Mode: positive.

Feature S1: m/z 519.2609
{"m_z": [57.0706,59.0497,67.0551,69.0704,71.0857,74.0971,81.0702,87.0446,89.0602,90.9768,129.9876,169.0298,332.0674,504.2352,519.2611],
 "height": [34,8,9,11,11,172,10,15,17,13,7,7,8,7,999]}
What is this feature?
By mass alone: 89.0602 C4H9O2+, 87.0446 C4H7O2+, 81.0702 C6H9+, 74.0971 C4H12N+, 71.0857 C5H11+, 69.0704 C5H9+. Formula: undetermined. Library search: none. It comes off at 612 s.

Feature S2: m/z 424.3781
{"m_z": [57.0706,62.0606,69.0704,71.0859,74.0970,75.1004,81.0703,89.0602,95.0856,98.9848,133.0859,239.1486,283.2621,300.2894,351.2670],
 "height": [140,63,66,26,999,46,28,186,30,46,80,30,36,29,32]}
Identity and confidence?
Tentative composition C26H50NO3+. Confidence 0.80. It comes off at 613 s.
Fragment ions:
74.0970 C4H12N+
69.0704 C5H9+
62.0606 C2H8NO+
57.0706 C4H9+

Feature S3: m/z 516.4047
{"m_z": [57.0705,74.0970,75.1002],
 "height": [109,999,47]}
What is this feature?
Tentative composition C32H54NO4+. Confidence 0.57. It comes off at 619 s.
Fragment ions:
74.0970 C4H12N+
57.0705 C4H9+

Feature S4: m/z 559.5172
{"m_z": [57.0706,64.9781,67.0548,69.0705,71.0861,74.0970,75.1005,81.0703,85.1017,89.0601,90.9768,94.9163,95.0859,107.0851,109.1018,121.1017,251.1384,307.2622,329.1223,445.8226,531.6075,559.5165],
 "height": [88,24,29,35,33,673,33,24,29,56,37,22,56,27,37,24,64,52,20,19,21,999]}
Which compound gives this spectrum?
By mass alone: 109.1018 C8H13+, 95.0859 C7H11+, 89.0601 C4H9O2+, 74.0970 C4H12N+, 69.0705 C5H9+. Formula: undetermined. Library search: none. It comes off at 619 s.

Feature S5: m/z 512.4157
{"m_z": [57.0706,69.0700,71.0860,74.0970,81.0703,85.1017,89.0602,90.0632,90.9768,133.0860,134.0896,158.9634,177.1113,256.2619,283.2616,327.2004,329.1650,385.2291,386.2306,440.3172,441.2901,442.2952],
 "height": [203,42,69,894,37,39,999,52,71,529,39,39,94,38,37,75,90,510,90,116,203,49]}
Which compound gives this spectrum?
Ion formula C26H58NO8+; adduct and structure open. A better scan would help confirm this. Confidence 0.93. It comes off at 621 s.
Fragment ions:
133.0860 C6H13O3+
89.0602 C4H9O2+
71.0860 C5H11+
69.0700 C5H9+
57.0706 C4H9+

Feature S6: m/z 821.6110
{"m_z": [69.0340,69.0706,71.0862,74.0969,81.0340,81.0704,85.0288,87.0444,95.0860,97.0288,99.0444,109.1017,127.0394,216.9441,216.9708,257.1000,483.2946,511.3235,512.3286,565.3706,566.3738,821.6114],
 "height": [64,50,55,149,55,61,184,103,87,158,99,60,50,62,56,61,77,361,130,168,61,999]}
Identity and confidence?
Tentative composition C46H86NaO10+. Another ion of the same compound would help confirm this. Confidence 0.60. It comes off at 624 s.
Fragment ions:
821.6114 C46H86NaO10+ (precursor)
483.2946 C24H44NaO8+
257.1000 C10H18NaO6+
127.0394 C6H7O3+
109.1017 C8H13+
99.0444 C5H7O2+
97.0288 C5H5O2+
95.0860 C7H11+
87.0444 C4H7O2+
85.0288 C4H5O2+
81.0704 C6H9+
81.0340 C5H5O+
71.0862 C5H11+
69.0706 C5H9+
69.0340 C4H5O+

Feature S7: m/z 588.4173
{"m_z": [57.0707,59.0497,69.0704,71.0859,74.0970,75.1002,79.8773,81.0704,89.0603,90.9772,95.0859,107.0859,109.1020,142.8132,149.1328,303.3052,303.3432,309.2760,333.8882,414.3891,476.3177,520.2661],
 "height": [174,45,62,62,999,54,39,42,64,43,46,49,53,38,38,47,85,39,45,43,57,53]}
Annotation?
By mass alone: 89.0603 C4H9O2+, 74.0970 C4H12N+, 71.0859 C5H11+, 69.0704 C5H9+. Formula: undetermined. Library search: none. It comes off at 624 s.

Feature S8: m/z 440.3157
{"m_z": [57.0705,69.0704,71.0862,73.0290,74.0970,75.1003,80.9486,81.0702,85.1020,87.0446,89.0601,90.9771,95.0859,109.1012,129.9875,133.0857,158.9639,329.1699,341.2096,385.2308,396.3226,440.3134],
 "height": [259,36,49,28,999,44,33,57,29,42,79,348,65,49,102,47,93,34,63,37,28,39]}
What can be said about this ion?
Tentative composition C28H42NO3+. Confidence 0.75. It comes off at 624 s.
Fragment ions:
440.3134 C28H42NO3+ (precursor)
109.1012 C8H13+
95.0859 C7H11+
87.0446 C4H7O2+
81.0702 C6H9+
74.0970 C4H12N+
71.0862 C5H11+
57.0705 C4H9+

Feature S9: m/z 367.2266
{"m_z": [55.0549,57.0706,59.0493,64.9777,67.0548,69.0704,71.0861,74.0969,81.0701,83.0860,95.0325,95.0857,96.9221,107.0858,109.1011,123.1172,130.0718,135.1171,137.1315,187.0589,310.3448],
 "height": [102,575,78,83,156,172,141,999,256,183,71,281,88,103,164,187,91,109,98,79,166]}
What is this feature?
Ion C24H31O3+, likely [M+H]+ of C24H30O3; structure open. A better scan would help confirm this. Confidence 0.74. It comes off at 625 s.
Fragment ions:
135.1171 C10H15+
123.1172 C9H15+
109.1011 C8H13+
107.0858 C8H11+
95.0857 C7H11+
83.0860 C6H11+
81.0701 C6H9+
71.0861 C5H11+
69.0704 C5H9+
67.0548 C5H7+
59.0493 C3H7O+
57.0706 C4H9+
55.0549 C4H7+

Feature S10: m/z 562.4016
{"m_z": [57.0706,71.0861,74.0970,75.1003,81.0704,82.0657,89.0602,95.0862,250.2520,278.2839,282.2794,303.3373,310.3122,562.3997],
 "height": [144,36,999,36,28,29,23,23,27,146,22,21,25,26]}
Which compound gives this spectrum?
By mass alone: 74.0970 C4H12N+. Tentative formulas, best first: C33H57NO4P+ (score 0.29, explains 62%). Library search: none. It comes off at 628 s.

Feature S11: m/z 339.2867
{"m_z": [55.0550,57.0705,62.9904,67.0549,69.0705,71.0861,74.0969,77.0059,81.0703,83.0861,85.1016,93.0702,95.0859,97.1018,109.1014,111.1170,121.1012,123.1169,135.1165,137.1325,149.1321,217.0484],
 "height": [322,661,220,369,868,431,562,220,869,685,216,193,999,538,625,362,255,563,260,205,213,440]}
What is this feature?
By mass alone: 137.1325 C10H17+, 123.1169 C9H15+, 121.1012 C9H13+, 111.1170 C8H15+, 109.1014 C8H13+, 97.1018 C7H13+, 95.0859 C7H11+, 93.0702 C7H9+, 85.1016 C6H13+, 83.0861 C6H11+, 81.0703 C6H9+, 74.0969 C4H12N+, 71.0861 C5H11+, 69.0705 C5H9+, 67.0549 C5H7+, 57.0705 C4H9+. Formula: undetermined. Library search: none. It comes off at 629 s.

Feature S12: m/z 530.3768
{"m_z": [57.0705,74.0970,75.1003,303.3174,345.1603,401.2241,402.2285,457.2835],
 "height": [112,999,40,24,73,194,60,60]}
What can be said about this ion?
By mass alone: 74.0970 C4H12N+, 57.0705 C4H9+. Formula: undetermined. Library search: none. It comes off at 630 s.

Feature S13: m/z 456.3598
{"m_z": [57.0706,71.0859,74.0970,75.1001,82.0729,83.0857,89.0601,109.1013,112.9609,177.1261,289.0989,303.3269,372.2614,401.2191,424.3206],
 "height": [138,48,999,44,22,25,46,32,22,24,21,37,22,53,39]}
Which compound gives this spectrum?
By mass alone: 74.0970 C4H12N+. Tentative formulas, best first: C26H51NO3P+ (score 0.40, explains 46%). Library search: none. It comes off at 631 s.

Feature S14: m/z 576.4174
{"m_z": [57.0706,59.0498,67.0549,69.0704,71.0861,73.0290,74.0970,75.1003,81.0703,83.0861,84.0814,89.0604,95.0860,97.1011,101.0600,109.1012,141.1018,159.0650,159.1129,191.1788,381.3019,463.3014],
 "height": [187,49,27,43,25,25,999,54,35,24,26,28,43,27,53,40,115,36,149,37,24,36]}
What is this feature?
By mass alone: 159.1129 C7H15N2O2+, 101.0600 C5H9O2+, 74.0970 C4H12N+. Formula: undetermined. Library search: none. It comes off at 633 s.

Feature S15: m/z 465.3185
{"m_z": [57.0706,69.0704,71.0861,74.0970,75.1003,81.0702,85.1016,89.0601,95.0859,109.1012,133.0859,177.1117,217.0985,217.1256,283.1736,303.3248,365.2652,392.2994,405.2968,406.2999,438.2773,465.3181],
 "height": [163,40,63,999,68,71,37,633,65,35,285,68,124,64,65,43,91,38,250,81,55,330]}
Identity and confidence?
Tentative composition C25H46NaO6+. Another ion of the same compound would help confirm this. It comes off at 634 s.

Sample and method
Source given for the study: environmental samples
Acquired on: Q Exactive HF
Preparation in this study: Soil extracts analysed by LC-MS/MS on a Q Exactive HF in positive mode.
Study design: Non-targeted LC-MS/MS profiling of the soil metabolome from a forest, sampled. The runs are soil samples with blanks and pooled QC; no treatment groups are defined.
Sample metadata: method: positive mode LC-MS/MS, Q Exactive HF; setting: forest; material: forest soil
Data set: Tuebingen Forest Soil Meta-Metabolome
